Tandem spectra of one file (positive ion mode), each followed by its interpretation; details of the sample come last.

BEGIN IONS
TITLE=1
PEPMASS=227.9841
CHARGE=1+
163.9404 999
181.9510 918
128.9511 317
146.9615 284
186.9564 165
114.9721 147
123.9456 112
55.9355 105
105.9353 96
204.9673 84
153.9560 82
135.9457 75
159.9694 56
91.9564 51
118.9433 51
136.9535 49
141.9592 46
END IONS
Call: Reads as inorganic or metal-containing ion. (p = 0.80). Observed at 5373 s.

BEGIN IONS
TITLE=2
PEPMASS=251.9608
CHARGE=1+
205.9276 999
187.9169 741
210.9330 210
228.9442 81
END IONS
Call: Reads as inorganic or metal-containing ion. (p = 0.80). Observed at 5363 s.

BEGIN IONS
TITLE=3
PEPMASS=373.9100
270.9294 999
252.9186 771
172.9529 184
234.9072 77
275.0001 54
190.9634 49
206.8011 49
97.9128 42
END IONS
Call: Reads as inorganic or metal-containing ion. (p = 0.80). Observed at 5355 s.

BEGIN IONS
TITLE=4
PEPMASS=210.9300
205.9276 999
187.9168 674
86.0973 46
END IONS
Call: Reads as inorganic or metal-containing ion. (p = 0.80). Observed at 5400 s.

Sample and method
Source: Streptomyces coelicolor
MS platform: Diones UltiMate 3000
Preparation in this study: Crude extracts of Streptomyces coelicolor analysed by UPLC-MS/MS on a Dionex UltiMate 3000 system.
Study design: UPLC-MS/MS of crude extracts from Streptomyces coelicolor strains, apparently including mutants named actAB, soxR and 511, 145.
Dataset: Streptomyces data August 2019
Keywords: Streptomyces
Accession: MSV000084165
